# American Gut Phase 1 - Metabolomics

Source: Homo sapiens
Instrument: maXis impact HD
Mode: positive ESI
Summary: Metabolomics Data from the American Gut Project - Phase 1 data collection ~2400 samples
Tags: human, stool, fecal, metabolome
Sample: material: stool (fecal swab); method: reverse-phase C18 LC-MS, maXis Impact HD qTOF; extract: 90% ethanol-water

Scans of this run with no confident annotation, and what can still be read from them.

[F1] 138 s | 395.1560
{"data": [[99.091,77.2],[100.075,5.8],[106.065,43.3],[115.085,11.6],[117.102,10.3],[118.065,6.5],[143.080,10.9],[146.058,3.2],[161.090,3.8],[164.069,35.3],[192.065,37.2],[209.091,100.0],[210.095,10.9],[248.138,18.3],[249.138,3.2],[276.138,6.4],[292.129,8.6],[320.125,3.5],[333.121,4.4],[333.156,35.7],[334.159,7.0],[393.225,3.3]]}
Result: By mass alone: 143.080 C6H11N2O2+, 118.065 C8H8N+, 117.102 C5H13N2O+, 115.085 C5H11N2O+, 106.065 C7H8N+, 99.091 C5H11N2+. Tentative formulas, best first: C17H23N4O7+ (92% of fragment height).

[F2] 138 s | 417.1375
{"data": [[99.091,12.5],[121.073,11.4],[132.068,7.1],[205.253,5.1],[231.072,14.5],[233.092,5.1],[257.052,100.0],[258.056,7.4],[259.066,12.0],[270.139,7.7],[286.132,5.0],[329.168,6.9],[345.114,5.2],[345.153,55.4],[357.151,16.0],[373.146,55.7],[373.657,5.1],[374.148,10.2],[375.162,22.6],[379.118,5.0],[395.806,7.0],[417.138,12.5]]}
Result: Neutral losses: CO2 to 373.146. By mass alone: 99.091 C5H11N2+.

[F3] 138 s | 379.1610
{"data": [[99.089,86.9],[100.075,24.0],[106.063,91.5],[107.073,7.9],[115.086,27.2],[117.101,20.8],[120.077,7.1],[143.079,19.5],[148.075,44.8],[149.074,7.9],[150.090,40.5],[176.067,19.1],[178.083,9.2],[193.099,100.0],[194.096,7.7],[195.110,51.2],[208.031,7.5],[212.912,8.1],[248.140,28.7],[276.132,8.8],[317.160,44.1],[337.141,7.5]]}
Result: Best ion formula, uncertain: C17H23N4O6+.
Peak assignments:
  100.075: C5H10NO+
  115.086: C5H11N2O+
  117.101: C5H13N2O+
  120.077: C3H10N3O2+
  148.075: C9H10NO+
  150.090: C9H12NO+
  194.096: C14H12N+
  248.140: C15H20O3+•
  276.132: C14H18N3O3+
  317.160: C16H21N4O3+

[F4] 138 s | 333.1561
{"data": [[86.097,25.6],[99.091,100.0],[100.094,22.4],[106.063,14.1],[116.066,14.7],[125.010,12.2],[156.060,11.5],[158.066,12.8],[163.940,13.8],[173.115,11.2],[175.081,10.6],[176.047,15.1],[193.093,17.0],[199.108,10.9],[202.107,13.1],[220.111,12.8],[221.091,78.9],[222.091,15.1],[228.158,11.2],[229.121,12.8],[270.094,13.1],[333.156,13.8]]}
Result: By mass alone: 99.091 C5H11N2+. Tentative formulas, best first: C14H26N2O5P+ (63% of fragment height).

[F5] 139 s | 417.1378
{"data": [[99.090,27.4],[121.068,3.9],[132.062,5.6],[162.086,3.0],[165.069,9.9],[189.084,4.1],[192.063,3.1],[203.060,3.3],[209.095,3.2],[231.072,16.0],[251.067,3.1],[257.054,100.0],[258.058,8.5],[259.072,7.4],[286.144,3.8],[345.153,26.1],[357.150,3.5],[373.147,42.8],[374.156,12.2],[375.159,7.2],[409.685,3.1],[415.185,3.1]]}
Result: Neutral losses: CO2 to 373.147. Tentative formulas, best first: C20H22FN4O3S+ (88% of fragment height). If right, neutral C20H21FN4O3S, [M+H]+. Under C20H22FN4O3S+: assigned ions: 373.147 C19H22FN4OS+, 345.153 C18H22FN4S+, 259.072 C18H11O2+, 257.054 C14H10FN2S+, 189.084 C8H14FN2S+, 99.090 C5H11N2+.

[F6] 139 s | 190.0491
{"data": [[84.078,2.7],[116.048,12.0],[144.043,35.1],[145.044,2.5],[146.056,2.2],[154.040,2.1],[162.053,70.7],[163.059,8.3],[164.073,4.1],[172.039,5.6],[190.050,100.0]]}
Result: Likely Kynurenic acid, O=C(O)c1cc(=O)c2ccccc2[nH]1 (C10H7NO3, [M+H]+). Likely class: Quinolines and derivatives.
Peak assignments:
  116.048: C8H6N+
  144.043: C9H6NO+
  162.053: C9H8NO2+
  172.039: C10H6NO2+
  190.050: C10H8NO3+ precursor
Ranked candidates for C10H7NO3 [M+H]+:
  Kynurenic acid, O=C(O)c1cc(=O)c2ccccc2[nH]1: 0.79
  8-hydroxy-2-quinolinecarboxylic acid, O=C(O)c1ccc2cccc(O)c2n1: 0.05
  something else: 0.16

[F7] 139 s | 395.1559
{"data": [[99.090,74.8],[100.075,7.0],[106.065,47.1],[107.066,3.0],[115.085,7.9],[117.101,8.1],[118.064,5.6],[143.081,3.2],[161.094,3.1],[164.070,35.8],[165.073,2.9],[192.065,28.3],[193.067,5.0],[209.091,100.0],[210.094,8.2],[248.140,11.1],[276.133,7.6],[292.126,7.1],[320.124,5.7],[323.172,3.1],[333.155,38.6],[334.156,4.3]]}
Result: By mass alone: 118.064 C8H8N+, 117.101 C5H13N2O+, 115.085 C5H11N2O+, 106.065 C7H8N+, 99.090 C5H11N2+. Tentative formulas, best first: C17H23N4O7+ (95% of fragment height).

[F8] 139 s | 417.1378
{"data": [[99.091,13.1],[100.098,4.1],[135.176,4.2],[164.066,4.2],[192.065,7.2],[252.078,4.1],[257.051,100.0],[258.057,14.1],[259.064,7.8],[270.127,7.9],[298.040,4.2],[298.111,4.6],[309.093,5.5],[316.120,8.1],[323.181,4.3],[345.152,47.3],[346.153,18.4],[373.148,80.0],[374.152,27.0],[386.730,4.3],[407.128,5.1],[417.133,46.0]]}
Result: Neutral losses: CO2 to 373.148. Tentative formulas, best first: C20H22FN4O3S+ (81% of fragment height). If right, neutral C20H21FN4O3S, [M+H]+. Under C20H22FN4O3S+: fragment formulas: 373.148 C19H22FN4OS+, 345.152 C18H22FN4S+, 192.065 C10H10NO3+, 99.091 C5H11N2+.

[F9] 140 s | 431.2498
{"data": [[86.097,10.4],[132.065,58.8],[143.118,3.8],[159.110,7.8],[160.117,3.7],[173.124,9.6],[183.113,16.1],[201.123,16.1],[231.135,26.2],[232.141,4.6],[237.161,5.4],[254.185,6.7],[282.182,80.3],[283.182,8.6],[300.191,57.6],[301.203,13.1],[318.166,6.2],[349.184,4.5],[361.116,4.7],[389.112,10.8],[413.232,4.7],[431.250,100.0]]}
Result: Ion C19H35N4O7+, likely [M+H]+ of C19H34N4O7; structure open. Likely class: Carboxylic acids and derivatives.
Peak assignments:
  86.097: C5H12N+
  132.065: C5H10NO3+
  143.118: C7H15N2O+
  183.113: C9H15N2O2+
  201.123: C9H17N2O3+
  254.185: C13H24N3O2+
  300.191: C14H26N3O4+
  349.184: C17H25N4O4+
  431.250: C19H35N4O7+ precursor

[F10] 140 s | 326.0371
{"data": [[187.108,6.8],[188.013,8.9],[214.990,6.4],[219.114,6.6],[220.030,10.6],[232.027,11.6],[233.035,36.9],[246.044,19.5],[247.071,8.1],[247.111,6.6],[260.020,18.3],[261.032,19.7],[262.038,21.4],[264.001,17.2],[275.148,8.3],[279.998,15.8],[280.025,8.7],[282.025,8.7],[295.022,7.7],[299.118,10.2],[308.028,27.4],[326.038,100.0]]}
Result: Likely Urothion, CSc1c(C(O)CO)sc2nc3nc(N)[nH]c(=O)c3nc12 (C11H11N5O3S2, [M+H]+).

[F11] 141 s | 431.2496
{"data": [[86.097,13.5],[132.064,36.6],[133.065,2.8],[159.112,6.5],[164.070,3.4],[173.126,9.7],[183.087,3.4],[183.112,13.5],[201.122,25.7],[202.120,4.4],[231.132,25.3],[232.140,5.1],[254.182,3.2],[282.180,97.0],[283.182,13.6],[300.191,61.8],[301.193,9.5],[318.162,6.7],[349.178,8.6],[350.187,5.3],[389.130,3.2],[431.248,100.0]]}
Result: Ion C19H35N4O7+, likely [M+H]+ of C19H34N4O7; structure open. Likely class: Carboxylic acids and derivatives.
Peak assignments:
  86.097: C5H12N+
  132.064: C5H10NO3+
  159.112: C7H15N2O2+
  183.112: C9H15N2O2+
  201.122: C9H17N2O3+
  231.132: C10H19N2O4+
  282.180: C14H24N3O3+
  300.191: C14H26N3O4+
  318.162: C13H24N3O6+
  431.248: C19H35N4O7+ precursor

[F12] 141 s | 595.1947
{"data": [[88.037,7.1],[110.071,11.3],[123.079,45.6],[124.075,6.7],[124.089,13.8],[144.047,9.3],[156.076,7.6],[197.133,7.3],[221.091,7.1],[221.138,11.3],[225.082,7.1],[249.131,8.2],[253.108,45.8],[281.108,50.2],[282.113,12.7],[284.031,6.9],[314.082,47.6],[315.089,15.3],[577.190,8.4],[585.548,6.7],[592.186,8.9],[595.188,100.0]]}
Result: Unknown.

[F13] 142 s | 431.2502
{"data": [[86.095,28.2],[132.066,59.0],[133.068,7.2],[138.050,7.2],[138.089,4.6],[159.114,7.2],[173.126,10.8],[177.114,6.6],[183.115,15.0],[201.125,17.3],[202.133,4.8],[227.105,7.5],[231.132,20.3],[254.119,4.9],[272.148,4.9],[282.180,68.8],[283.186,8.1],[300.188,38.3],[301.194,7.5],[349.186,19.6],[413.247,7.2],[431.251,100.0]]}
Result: By mass alone: 86.095 C5H12N+.

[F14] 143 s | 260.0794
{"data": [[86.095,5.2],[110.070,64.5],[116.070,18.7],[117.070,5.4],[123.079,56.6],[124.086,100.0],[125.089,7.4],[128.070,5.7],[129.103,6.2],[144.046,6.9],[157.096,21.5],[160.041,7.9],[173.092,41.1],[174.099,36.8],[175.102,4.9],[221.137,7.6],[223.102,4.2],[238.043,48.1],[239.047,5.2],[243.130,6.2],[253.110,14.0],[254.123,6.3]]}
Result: By mass alone: 117.070 C9H9+, 116.070 C5H10NO2+.

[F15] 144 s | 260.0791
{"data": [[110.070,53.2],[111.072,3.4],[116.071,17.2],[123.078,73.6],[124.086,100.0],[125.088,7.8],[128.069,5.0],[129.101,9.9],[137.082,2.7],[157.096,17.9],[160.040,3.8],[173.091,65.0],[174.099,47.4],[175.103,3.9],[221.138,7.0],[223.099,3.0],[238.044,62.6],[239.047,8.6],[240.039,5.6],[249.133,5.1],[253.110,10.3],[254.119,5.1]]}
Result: By mass alone: 116.071 C5H10NO2+, 110.070 C5H8N3+. Tentative formulas, best first: C10H15ClN3O3+ (63% of fragment height).

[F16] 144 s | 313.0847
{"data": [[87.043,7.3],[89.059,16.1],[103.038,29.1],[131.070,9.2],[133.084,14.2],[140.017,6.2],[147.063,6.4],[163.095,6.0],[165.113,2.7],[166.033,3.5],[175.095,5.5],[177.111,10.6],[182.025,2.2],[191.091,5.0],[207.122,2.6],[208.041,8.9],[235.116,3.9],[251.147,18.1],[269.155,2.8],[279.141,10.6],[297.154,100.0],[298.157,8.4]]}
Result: The ion is C13H17N2O5S+. This scan alone may not settle the call. Much of the strong signal is not assigned to this ion.

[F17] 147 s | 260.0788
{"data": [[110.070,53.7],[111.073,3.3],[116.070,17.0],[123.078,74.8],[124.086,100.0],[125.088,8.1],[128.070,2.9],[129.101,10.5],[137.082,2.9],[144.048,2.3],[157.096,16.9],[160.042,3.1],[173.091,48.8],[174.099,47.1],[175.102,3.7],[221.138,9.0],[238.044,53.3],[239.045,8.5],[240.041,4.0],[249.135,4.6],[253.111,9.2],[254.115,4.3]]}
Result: By mass alone: 124.086 C6H10N3+, 116.070 C5H10NO2+.

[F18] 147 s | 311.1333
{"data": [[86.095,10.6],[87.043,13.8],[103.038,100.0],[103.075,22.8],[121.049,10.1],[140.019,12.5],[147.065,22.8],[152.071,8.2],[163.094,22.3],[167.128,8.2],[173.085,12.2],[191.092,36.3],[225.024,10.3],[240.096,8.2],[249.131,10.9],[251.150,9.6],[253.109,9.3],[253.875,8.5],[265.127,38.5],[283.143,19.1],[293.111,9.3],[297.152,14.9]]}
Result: Neutral losses: CH2O2 to 265.127. By mass alone: 103.038 C4H7O3+, 87.043 C4H7O2+. Tentative formulas, best first: C13H19N4O5+ (67% of fragment height).

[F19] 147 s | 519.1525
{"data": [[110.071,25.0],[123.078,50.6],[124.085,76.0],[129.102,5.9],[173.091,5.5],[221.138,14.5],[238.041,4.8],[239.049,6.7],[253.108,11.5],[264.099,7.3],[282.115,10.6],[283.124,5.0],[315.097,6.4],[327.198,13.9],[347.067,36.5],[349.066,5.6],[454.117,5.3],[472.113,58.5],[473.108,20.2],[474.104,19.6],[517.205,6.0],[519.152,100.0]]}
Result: Neutral losses: C2H6O to 473.108. By mass alone: 173.091 C7H13N2O3+, 124.085 C6H10N3+.

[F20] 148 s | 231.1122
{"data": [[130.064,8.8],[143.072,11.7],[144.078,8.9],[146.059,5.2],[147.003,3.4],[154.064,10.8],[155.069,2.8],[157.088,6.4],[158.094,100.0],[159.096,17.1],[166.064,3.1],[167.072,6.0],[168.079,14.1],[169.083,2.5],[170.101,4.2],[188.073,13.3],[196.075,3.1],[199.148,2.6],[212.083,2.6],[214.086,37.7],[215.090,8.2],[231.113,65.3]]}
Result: The ion is C13H15N2O2+. This scan alone may not settle the call.

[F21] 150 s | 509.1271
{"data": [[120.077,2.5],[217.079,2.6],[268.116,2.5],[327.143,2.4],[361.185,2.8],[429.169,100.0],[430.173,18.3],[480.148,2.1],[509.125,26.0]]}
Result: Best ion formula, uncertain: C22H30NaO8S2+.
Peak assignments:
  429.169: C22H30NaO5S+
  509.125: C22H30NaO8S2+ precursor

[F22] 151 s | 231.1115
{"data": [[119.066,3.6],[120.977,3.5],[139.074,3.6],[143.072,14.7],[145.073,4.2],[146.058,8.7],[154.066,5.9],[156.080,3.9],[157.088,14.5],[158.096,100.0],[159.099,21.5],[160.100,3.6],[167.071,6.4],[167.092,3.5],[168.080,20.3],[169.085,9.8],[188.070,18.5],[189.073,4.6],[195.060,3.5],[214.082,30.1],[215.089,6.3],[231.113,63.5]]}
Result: Likely Tetrahydroharman-3-carboxylic acid, CC1NC(C(=O)O)Cc2c1[nH]c1ccccc21 (C13H14N2O2, [M+H]+). Likely class: Harmala alkaloids.
Peak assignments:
  143.072: C10H9N+•
  157.088: C11H11N+•
  158.096: C11H12N+
  168.080: C12H10N+
  188.070: C11H10NO2+
  231.113: C13H15N2O2+ precursor
Ranked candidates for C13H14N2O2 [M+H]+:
  Tetrahydroharman-3-carboxylic acid, CC1NC(C(=O)O)Cc2c1[nH]c1ccccc21: 0.71
  something else: 0.29
